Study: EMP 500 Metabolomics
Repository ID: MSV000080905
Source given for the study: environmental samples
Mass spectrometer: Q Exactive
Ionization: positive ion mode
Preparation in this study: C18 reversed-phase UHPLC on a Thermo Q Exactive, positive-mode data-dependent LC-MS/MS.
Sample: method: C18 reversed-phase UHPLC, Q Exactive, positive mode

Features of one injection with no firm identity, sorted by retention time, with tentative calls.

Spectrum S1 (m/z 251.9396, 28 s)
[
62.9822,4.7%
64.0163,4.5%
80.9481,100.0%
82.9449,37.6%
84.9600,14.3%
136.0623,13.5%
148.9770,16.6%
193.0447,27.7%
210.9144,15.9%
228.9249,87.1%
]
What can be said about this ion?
Likely inorganic or metal-containing ion. Estimated probability 0.80.

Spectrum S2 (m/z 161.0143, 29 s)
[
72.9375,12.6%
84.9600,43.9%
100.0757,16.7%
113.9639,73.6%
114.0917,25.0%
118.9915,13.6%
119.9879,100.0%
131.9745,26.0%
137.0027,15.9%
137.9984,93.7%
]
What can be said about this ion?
No confident match or formula.

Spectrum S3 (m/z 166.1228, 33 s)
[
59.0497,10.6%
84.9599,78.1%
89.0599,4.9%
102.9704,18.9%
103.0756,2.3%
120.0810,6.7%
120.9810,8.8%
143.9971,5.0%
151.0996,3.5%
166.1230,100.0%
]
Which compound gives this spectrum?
The ion is C10H16NO+.

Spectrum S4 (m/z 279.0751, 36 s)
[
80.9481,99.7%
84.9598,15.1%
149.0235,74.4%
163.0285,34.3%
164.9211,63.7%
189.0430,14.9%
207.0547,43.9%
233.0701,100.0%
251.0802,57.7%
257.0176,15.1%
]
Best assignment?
Mass differences fit CO to 251.0802, CH2O2 to 233.0701.

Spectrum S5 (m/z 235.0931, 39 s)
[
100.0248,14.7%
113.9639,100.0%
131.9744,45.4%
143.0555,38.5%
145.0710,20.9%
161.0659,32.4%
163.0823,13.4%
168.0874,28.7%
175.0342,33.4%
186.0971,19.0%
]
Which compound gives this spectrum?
The ion is C8H15N2O6+. This scan alone may not settle the call. Some main peaks are unassigned, so the spectrum may be mixed.

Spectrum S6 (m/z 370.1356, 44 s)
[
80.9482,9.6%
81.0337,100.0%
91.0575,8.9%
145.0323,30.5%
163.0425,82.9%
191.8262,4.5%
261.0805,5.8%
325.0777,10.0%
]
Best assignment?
Tentative formulas, best first: C14H28NO6S2+ (86% of fragment height). The first would be C14H27NO6S2 as [M+H]+. Under C14H28NO6S2+: main product ions: 325.0777 C12H21O6S2+, 261.0805 C11H17O5S+, 163.0425 C6H11O3S+, 145.0323 C6H9O2S+, 91.0575 C4H11S+, 81.0337 C5H5O+.

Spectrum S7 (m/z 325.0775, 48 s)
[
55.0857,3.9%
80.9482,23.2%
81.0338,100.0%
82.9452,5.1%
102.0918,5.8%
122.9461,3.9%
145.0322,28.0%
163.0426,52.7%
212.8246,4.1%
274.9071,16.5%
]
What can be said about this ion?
Possibly a dimer of the ion at 163.0426. Fragments with one fitting formula: 102.0918 C5H12NO+, 81.0338 C5H5O+. Tentative formulas, best first: C15H18ClN2O2S+ (61% of fragment height).

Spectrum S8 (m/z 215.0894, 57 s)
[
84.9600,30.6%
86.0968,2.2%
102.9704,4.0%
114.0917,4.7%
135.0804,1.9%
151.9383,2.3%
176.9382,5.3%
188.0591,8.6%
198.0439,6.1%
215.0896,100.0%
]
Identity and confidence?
Tentative composition C8H16NaO5+. This ion alone may not settle the call.
